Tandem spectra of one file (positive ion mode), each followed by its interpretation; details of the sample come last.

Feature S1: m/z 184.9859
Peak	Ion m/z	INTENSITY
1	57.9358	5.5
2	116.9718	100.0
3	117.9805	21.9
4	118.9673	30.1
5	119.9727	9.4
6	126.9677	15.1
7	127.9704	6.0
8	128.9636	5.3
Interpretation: Reads as inorganic or metal-containing ion. RT 701 s.

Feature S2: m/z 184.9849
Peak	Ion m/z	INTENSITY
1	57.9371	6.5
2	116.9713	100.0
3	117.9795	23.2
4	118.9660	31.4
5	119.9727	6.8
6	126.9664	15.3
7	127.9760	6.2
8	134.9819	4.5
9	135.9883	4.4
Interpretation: Reads as inorganic or metal-containing ion. RT 699 s.

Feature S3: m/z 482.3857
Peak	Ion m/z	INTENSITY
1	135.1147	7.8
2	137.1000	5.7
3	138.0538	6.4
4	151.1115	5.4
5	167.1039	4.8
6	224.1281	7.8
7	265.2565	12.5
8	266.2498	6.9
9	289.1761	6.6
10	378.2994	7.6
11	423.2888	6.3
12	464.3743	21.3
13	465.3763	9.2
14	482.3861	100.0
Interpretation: Losses from the precursor: H2O to 464.3743. RT 538 s.

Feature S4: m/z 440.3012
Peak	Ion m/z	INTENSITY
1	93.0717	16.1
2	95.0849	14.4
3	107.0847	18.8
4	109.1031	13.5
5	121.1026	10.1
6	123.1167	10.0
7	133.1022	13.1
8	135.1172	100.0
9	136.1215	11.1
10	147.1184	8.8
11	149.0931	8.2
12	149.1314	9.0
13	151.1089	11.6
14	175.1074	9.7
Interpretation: Ion C24H42NO6+, likely [M+NH4]+ of C24H38O6; structure open. A better scan would help confirm this. RT 504 s.
Annotated peaks: 149.1314 = C11H17+; 107.0847 = C8H11+; 95.0849 = C7H11+

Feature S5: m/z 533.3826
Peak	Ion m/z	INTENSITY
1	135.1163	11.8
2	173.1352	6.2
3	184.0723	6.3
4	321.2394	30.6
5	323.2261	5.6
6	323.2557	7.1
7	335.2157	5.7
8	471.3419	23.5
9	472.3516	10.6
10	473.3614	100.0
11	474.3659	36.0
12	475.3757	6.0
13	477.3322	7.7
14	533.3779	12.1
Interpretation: Tentative composition C30H54NaO6+. RT 549 s.
Annotated peaks: 533.3779 = precursor; 471.3419 = C28H48NaO4+ loss of C2H6O2; 321.2394 = C18H34NaO3+

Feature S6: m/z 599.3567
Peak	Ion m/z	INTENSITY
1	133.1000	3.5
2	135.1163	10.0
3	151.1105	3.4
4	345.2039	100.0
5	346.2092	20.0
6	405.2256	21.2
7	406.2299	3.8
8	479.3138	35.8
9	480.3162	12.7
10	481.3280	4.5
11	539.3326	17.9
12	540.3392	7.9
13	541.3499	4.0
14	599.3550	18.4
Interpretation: Ion C33H52NaO8+, likely [M+Na]+ of C33H52O8; structure open. RT 506 s.
Annotated peaks: 599.3550 = precursor; 539.3326 = C31H48NaO6+ loss of C2H4O2

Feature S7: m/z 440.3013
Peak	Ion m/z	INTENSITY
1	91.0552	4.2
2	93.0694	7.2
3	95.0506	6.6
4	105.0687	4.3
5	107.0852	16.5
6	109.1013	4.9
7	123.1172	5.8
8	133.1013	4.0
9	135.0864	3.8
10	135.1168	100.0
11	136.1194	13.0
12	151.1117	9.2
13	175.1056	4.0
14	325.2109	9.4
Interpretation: Tentative composition C24H42NO6+. RT 511 s.
Annotated peaks: 109.1013 = C8H13+; 107.0852 = C8H11+; 93.0694 = C7H9+

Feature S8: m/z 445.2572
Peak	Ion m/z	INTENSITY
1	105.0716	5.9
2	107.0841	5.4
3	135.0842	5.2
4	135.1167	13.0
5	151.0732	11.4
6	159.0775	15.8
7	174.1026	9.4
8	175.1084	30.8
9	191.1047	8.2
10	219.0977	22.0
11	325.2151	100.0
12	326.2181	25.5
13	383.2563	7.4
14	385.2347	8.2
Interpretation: Ion C24H38NaO6+, likely [M+Na]+ of C24H38O6; structure open. RT 508 s.
Annotated peaks: 385.2347 = C22H34NaO4+ loss of C2H4O2; 383.2563 = C23H36NaO3+ loss of CH2O3; 219.0977 = C11H16NaO3+; 191.1047 = C10H16NaO2+; 175.1084 = C10H16NaO+; 159.0775 = C9H12NaO+; 151.0732 = C7H12NaO2+

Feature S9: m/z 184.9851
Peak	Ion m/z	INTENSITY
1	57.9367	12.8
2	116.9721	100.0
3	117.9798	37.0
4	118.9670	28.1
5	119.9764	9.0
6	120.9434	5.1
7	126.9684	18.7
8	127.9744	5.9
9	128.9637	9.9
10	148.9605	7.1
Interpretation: Reads as inorganic or metal-containing ion. RT 681 s.

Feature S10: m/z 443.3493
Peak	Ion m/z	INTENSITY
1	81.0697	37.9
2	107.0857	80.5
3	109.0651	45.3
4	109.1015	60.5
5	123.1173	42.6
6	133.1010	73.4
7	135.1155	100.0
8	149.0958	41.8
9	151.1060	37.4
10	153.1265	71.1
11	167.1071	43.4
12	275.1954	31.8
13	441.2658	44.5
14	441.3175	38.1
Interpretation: Composition C29H47O3+; not identified further. A better scan would help confirm this. RT 489 s.
Annotated peaks: 167.1071 = C10H15O2+; 109.1015 = C8H13+; 109.0651 = C7H9O+; 107.0857 = C8H11+; 81.0697 = C6H9+

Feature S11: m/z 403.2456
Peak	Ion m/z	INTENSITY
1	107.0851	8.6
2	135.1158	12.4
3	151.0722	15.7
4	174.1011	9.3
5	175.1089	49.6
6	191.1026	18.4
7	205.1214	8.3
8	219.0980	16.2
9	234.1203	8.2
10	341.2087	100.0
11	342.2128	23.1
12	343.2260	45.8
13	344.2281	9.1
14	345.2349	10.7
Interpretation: Ion C22H36NaO5+, likely [M+Na]+ of C22H36O5; structure open. RT 485 s.
Annotated peaks: 219.0980 = C11H16NaO3+; 205.1214 = C13H17O2+; 175.1089 = C10H16NaO+; 151.0722 = C7H12NaO2+; 107.0851 = C8H11+

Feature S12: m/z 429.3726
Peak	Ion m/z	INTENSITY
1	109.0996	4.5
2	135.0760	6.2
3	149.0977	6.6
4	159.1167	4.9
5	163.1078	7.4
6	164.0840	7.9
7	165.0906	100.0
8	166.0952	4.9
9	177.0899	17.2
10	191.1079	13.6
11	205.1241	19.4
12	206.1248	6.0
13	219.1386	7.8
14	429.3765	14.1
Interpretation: Composition C29H49O2+; not identified further. A better scan would help confirm this. RT 590 s.
Annotated peaks: 429.3765 = precursor; 219.1386 = C14H19O2+; 177.0899 = C11H13O2+; 165.0906 = C10H13O2+; 159.1167 = C12H15+

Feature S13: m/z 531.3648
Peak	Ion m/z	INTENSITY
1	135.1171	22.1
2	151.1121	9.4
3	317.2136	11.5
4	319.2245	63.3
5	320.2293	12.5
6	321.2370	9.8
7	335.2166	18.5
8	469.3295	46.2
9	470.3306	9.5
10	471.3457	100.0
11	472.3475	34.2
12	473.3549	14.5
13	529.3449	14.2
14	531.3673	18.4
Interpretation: Ion C32H51O6+, likely [M+H]+ of C32H50O6; structure open. Another ion of the same compound would help confirm this. RT 526 s.
Annotated peaks: 531.3673 = precursor; 471.3457 = C30H47O4+ loss of C2H4O2; 469.3295 = C30H45O4+ loss of C2H6O2; 319.2245 = C20H31O3+

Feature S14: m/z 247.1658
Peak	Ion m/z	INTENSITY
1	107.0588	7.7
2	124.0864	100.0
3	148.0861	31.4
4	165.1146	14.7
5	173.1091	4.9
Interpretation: Tentative composition C12H19N6+. RT 787 s.
Annotated peaks: 148.0861 = C8H10N3+ loss of C4H9N3; 124.0864 = C6H10N3+

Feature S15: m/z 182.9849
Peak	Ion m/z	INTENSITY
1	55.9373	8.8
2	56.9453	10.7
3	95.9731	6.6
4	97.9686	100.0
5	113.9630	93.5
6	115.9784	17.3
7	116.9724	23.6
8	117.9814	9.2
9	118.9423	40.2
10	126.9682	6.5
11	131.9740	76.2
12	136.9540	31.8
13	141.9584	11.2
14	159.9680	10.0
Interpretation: Reads as inorganic or metal-containing ion. RT 804 s.

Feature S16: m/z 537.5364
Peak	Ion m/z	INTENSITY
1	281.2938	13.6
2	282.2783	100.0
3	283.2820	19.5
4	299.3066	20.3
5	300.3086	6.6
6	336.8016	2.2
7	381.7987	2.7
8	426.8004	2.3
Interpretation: [M+H]+ of C34H68N2O2; a weak lead is N-[2-(hexadecanoylamino)ethyl]hexadecanamide, CCCCCCCCCCCCCCCC(=O)NCCNC(=O)CCCCCCCCCCCCCCC or something close to it. Class: Fatty Acyls. RT 716 s.
Structure candidates for C34H68N2O2 [M+H]+, most likely first: 68% N-[2-(hexadecanoylamino)ethyl]hexadecanamide, CCCCCCCCCCCCCCCC(=O)NCCNC(=O)CCCCCCCCCCCCCCC; 32% something else
Annotated peaks: 299.3066 = C18H39N2O+; 282.2783 = C18H36NO+; 281.2938 = C18H37N2+

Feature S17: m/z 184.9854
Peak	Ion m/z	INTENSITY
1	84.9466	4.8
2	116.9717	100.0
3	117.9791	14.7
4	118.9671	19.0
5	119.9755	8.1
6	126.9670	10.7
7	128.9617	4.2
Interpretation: Reads as inorganic or metal-containing ion. RT 766 s.

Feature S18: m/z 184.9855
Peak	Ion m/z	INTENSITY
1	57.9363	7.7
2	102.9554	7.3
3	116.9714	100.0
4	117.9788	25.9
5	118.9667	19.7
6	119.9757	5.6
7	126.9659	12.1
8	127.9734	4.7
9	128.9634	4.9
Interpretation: Reads as inorganic or metal-containing ion. RT 676 s.

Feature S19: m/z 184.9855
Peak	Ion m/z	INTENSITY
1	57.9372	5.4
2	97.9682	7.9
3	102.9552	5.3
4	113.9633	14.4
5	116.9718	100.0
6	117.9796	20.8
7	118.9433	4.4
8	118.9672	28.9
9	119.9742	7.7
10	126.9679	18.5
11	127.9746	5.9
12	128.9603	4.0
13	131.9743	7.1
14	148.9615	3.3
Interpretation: Reads as inorganic or metal-containing ion. RT 795 s.

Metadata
Source given for the study: food metagenome
Instrument: maXis
Material: food and beverage
Extract: ethanol
Method: C18 RP-UHPLC, Bruker maXis Impact Q-TOF, positive mode LC-MS/MS
Dataset: Global Foodomics dataset 3500
Repository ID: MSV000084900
